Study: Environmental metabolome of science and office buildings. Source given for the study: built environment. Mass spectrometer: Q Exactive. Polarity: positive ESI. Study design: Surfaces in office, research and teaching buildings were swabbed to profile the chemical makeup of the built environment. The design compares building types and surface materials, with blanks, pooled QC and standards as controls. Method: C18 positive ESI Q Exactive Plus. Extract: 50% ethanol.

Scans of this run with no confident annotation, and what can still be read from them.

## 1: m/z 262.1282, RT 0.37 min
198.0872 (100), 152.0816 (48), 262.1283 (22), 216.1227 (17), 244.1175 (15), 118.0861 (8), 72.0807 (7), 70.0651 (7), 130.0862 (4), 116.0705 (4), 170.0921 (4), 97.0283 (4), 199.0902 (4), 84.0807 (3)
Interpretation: Tentative composition C11H20NO6+.

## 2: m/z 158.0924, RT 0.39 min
158.0923 (100, C6H12N3O2+ (precursor)), 70.0651 (26, C4H8N+), 112.0869 (26, C5H10N3+), 71.0491 (16, C4H7O+), 97.0648 (12), 125.0024 (10), 95.0854 (9), 140.0703 (9), 88.0756 (8, C4H10NO+), 113.0708 (7, C5H9N2O+), 113.0595 (6), 99.0440 (5, C5H7O2+), 71.0603 (5, C3H7N2+), 58.0654 (5, C3H8N+)
Interpretation: Likely formula C6H11N3O2 ([M+H]+, ion C6H12N3O2+). (p = 0.81)

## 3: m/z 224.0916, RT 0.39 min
224.0920 (100, C11H14NO4+ (precursor)), 138.0548 (68, C7H8NO2+), 87.0440 (62, C4H7O2+), 159.9690 (41), 113.9636 (25), 141.9585 (23), 165.0545 (22, C9H9O3+), 73.0284 (18, C3H5O2+), 131.9741 (12), 136.0755 (11, C8H10NO+), 200.9722 (11), 178.0853 (10, C10H12NO2+), 93.0698 (9, C7H9+), 89.0597 (8, C4H9O2+)
Interpretation: Likely formula C11H13NO4 ([M+H]+, ion C11H14NO4+). (p = 0.80)

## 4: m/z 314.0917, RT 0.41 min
136.0617 (100, C5H6N5+), 97.0284 (46, C5H5O2+), 182.0923 (37, C8H12N3O2+), 149.0596 (34), 314.0898 (16, C11H16N5O4S+ (precursor)), 112.0504 (10, C4H6N3O+), 296.0794 (6), 91.0542 (5, C7H7+), 105.0335 (5, C7H5O+), 89.0596 (4, C4H9O2+), 164.0566 (4), 179.0370 (4), 143.0159 (3), 70.0652 (3)
Interpretation: [M+H]+ of C11H15N5O4S; best candidate, uncertain: 5'-Deoxy-5'-(methylsulfinyl)adenosine, C[S+]([O-])CC1OC(n2cnc3c(N)ncnc32)C(O)C1O. Class: 5'-deoxyribonucleosides. (p = 0.68).
Possible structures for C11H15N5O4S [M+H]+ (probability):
5'-Deoxy-5'-(methylsulfinyl)adenosine, C[S+]([O-])CC1OC(n2cnc3c(N)ncnc32)C(O)C1O (68%)
other (32%)

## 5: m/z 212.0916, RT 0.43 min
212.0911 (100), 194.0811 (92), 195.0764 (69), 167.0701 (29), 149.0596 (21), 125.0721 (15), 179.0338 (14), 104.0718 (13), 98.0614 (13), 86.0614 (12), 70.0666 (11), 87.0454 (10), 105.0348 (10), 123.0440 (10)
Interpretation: Ion formula C10H14NO4+; adduct and structure open. This scan alone may not settle the call.

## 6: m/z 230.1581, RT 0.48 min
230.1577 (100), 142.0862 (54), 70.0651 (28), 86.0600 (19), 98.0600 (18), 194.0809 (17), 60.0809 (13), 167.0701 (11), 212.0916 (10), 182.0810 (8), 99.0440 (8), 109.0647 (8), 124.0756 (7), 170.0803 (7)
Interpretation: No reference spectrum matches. No confident formula. Small ions: 98.0600 C5H8NO+, 86.0600 C4H8NO+, 70.0651 C4H8N+, 60.0809 C3H10N+. Often a marker: 70.0651 (proline immonium); isomers are possible.

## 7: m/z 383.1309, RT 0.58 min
383.1305 (100, C14H19N6O7+ (precursor)), 252.0724 (84, C9H10N5O4+), 234.0621 (7, C9H8N5O3+), 162.0772 (7, C7H8N5+), 151.0389 (6, C8H7O3+), 136.0615 (5, C5H6N5+), 206.0674 (5, C8H8N5O2+), 192.0505 (4), 70.0652 (3), 250.1294 (3), 188.0572 (2), 185.0421 (2), 184.0735 (2), 221.0784 (2)
Interpretation: Tentative composition C14H19N6O7+. (p = 0.58)

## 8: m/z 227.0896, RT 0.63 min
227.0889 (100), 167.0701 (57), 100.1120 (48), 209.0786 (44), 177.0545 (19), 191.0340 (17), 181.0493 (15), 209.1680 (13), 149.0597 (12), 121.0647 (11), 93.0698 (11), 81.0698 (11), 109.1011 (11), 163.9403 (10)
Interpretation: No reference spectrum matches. No confident formula. Neutral losses: H2O to 209.0786. Small ions: 121.0647 C8H9O+, 109.1011 C8H13+, 93.0698 C7H9+, 81.0698 C6H9+.

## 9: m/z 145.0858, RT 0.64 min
122.0191 (100), 127.0752 (54, C7H11O2+), 99.0440 (37, C5H7O2+), 85.0283 (25, C4H5O2+), 81.0698 (19, C6H9+), 127.0389 (13), 71.0492 (12, C4H7O+), 121.9660 (10), 109.0649 (6, C7H9O+), 81.0335 (6, C5H5O+), 85.0648 (5, C5H9O+), 99.0803 (5, C6H11O+), 98.0600 (4), 128.0786 (4)
Interpretation: Likely formula C7H12O3 ([M+H]+, ion C7H13O3+). (p = 0.87)

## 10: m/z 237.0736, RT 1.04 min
237.0720 (100, C10H14NaO5+ (precursor)), 95.0491 (11, C6H7O+), 109.0648 (11, C7H9O+), 81.0698 (9, C6H9+), 87.0440 (9, C4H7O2+), 219.0627 (8, C10H12NaO4+), 149.0960 (8), 219.1010 (7), 95.0853 (7, C7H11+), 99.0438 (6, C5H7O2+), 191.0699 (6), 55.0544 (6, C4H7+), 177.0906 (6), 97.0648 (6, C6H9O+)
Interpretation: Tentative composition C10H14NaO5+. Another ion of the same compound would help confirm this. (p = 0.66)

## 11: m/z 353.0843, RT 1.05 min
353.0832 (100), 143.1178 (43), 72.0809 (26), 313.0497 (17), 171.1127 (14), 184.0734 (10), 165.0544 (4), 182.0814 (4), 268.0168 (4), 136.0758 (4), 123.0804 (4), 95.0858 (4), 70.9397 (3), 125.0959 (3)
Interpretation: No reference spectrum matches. No confident formula. Small ions: 171.1127 C8H15N2O2+, 143.1178 C7H15N2O+, 136.0758 C8H10NO+, 125.0959 C8H13O+, 95.0858 C7H11+, 72.0809 C4H10N+.

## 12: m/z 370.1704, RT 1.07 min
73.0285 (100, C3H5O2+), 127.0392 (60, C6H7O3+), 103.0390 (41, C4H7O3+), 145.0495 (36, C6H9O4+), 85.0285 (35, C4H5O2+), 163.0598 (33, C6H11O5+), 140.0682 (32), 173.0924 (32), 99.0439 (17, C5H7O2+), 184.0729 (15, C9H12O4+•), 89.0595 (15, C4H9O2+), 351.1389 (13), 97.0285 (12, C5H5O2+), 116.0706 (12, C5H10NO2+)
Interpretation: Tentative composition C14H28NO10+. (p = 0.82)

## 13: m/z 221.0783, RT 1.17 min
221.0782 (100, C10H14NaO4+ (precursor)), 174.9847 (12), 179.0698 (12, C10H11O3+), 198.0010 (9), 167.1062 (7), 203.0704 (6), 175.0751 (6), 193.0857 (5), 137.0598 (5, C8H9O2+), 181.0838 (5), 161.0597 (5, C10H9O2+), 85.0648 (5, C5H9O+), 157.9739 (4), 161.0962 (4)
Interpretation: Likely formula C10H14O4 ([M+Na]+, ion C10H14NaO4+). This scan alone may not settle the call. (p = 0.70).
Possible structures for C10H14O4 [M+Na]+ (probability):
Guaifenesin, COc1ccccc1OCC(O)CO (22%)
other (78%)

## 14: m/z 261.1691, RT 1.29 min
95.0491 (100, C6H7O+), 153.0909 (53), 209.1169 (23, C12H17O3+), 243.0812 (22), 151.0751 (20), 143.1067 (20, C8H15O2+), 109.0647 (20, C7H9O+), 149.0958 (19, C10H13O+), 215.0586 (17), 123.0804 (17), 221.0778 (17), 127.0754 (16, C7H11O2+), 99.0440 (15, C5H7O2+), 225.1476 (13, C13H21O3+)
Interpretation: Tentative composition C13H25O5+. (p = 0.61)

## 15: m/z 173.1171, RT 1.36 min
150.0140 (100), 155.1065 (60, C9H15O2+), 122.0191 (38), 97.0647 (34, C6H9O+), 99.0440 (22, C5H7O2+), 137.0596 (20), 95.0855 (19, C7H11+), 127.0752 (19, C7H11O2+), 109.0648 (18, C7H9O+), 109.1011 (17, C8H13+), 132.0035 (14), 129.0384 (13), 137.0959 (12, C9H13O+), 138.0437 (11)
Interpretation: Likely formula C9H16O3 ([M+H]+, ion C9H17O3+). (p = 0.84)

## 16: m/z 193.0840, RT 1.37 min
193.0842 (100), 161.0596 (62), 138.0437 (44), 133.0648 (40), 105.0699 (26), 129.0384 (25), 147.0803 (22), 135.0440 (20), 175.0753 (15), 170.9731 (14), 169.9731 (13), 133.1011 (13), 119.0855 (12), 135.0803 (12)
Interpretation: Tentative composition C9H14NaO3+. The call may need more than this one scan.

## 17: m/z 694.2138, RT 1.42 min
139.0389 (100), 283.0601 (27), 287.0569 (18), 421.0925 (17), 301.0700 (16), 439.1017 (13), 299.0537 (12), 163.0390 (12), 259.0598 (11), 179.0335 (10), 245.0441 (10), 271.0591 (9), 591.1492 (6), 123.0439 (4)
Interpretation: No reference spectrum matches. No confident formula. Small ions: 139.0389 C7H7O3+.

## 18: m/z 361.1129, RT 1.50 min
181.0493 (100, C9H9O4+), 139.0388 (21, C7H7O3+), 241.0289 (14), 163.0755 (7, C10H11O2+), 315.0441 (6), 223.0181 (5), 123.0439 (5, C7H7O2+), 213.0335 (5), 182.0524 (5), 199.0601 (4, C9H11O5+), 140.0465 (4), 325.0905 (4), 155.0699 (3), 315.0864 (3)
Interpretation: Likely formula C15H20O10 ([M+H]+, ion C15H21O10+). (p = 0.72)

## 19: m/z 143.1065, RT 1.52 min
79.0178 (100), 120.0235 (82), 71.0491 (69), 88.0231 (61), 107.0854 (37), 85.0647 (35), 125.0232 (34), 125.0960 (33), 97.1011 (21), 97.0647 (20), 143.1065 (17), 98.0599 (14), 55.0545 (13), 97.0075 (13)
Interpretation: Likely formula C8H14O2 ([M+H]+, ion C8H15O2+).

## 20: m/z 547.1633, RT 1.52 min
547.1633 (100, C21H32NaO15+ (precursor)), 385.1100 (79, C15H22NaO10+), 221.0419 (69, C9H10NaO5+), 222.0491 (15, C9H11NaO5+•), 384.1039 (11), 386.1122 (8), 223.0578 (6, C9H12NaO5+), 139.0390 (5, C7H7O3+), 353.0848 (5, C14H18NaO9+), 207.0265 (5, C8H8NaO5+), 185.0419 (2), 367.0995 (1), 395.0731 (1), 433.2425 (1)
Interpretation: Likely formula C21H32O15 ([M+Na]+, ion C21H32NaO15+). Class: Organooxygen compounds. (p = 0.90).
Possible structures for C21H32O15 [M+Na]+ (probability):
COc1cc(OC2OC(CO)C(O)C(O)C2O)c(OC)c(OC)c1OC1OC(CO)C(O)C(O)C1O (in silico) (5%)
COc1cc(OC)c(OC2OC(CO)C(O)C(O)C2O)c(OC)c1OC1OC(CO)C(O)C(O)C1O (in silico) (5%)
COc1cc(OC2OC(CO)C(O)C(O)C2O)c(OC2OC(CO)C(O)C(O)C2O)c(OC)c1OC (in silico) (3%)
other (87%)

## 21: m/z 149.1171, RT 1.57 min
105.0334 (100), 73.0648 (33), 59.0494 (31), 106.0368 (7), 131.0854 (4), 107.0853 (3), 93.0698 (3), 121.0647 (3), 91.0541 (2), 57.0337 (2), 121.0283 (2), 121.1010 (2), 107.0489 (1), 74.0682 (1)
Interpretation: Likely formula C7H16O3 ([M+H]+, ion C7H17O3+).

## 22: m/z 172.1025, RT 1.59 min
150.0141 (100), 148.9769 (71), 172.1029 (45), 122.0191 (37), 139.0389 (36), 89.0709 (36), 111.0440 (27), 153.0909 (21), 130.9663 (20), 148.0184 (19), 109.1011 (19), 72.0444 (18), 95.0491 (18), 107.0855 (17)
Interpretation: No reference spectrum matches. No confident formula. Small ions: 109.1011 C8H13+.

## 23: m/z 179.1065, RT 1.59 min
147.0439 (100), 119.0491 (61, C8H7O+), 179.1064 (53, C11H15O2+ (precursor)), 161.0596 (53), 139.0390 (42), 161.0960 (34, C11H13O+), 56.9651 (31), 55.0182 (28, C3H3O+), 133.1012 (26, C10H13+), 73.0284 (24, C3H5O2+), 133.0648 (22, C9H9O+), 91.0541 (20, C7H7+), 105.0699 (19, C8H9+), 107.0490 (19, C7H7O+)
Interpretation: Ion formula C11H15O2+; adduct and structure open. (p = 1.00)

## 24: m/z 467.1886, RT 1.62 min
467.1879 (100, C21H32NaO10+ (precursor)), 139.0388 (11, C7H7O3+), 137.0593 (6, C8H9O2+), 449.1757 (5), 287.1239 (4), 305.0997 (2, C14H18NaO6+), 147.0439 (2, C9H7O2+), 123.0438 (1, C7H7O2+), 179.0704 (1, C10H11O3+), 353.0136 (1), 146.8425 (1), 55.0583 (1), 87.0446 (1, C4H7O2+), 50.0314 (1)
Interpretation: Likely formula C21H32O10 ([M+Na]+, ion C21H32NaO10+). Another ion of the same compound would help confirm this. (p = 0.72)

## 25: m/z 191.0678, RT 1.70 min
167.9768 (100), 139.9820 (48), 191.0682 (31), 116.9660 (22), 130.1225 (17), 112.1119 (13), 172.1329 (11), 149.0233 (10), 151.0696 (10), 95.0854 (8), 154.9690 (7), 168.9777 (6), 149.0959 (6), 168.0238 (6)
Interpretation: Ion formula C9H12NaO3+; adduct and structure open. Another ion of the same compound would help confirm this. Some main peaks are unassigned, so the spectrum may be mixed.

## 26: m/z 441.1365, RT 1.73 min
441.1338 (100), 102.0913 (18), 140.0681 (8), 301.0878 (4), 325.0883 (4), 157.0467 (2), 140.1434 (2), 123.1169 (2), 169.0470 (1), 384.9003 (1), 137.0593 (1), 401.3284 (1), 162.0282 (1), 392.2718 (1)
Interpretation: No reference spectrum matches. No confident formula. Small ions: 140.1434 C9H18N+, 123.1169 C9H15+, 102.0913 C5H12NO+.

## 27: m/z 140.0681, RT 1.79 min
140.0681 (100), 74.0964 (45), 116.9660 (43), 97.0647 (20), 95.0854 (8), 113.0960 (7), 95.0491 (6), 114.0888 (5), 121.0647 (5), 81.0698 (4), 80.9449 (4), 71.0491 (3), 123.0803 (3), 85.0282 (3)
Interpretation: Tentative composition C5H11NNaO2+. The call may need more than this one scan.

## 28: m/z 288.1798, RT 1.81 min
113.0596 (100, C6H9O2+), 123.0439 (26, C7H7O2+), 271.1649 (21), 135.0439 (19, C8H7O2+), 139.0390 (16, C7H7O3+), 225.1599 (15), 114.0632 (12), 70.0652 (11), 163.0388 (9), 69.0334 (8, C4H5O+), 151.0385 (7, C8H7O3+), 127.0390 (6, C6H7O3+), 265.0641 (5), 99.0441 (5, C5H7O2+)
Interpretation: Likely formula C14H22O5 ([M+NH4]+, ion C14H26NO5+). (p = 0.76)

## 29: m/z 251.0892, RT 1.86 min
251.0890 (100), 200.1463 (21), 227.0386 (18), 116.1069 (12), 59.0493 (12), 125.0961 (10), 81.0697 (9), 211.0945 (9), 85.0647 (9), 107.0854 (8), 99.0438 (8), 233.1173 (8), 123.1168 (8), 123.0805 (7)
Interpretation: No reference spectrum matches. No confident formula. Small ions: 125.0961 C8H13O+, 123.1168 C9H15+, 116.1069 C6H14NO+, 107.0854 C8H11+, 99.0438 C5H7O2+, 85.0647 C5H9O+, 81.0697 C6H9+, 59.0493 C3H7O+.
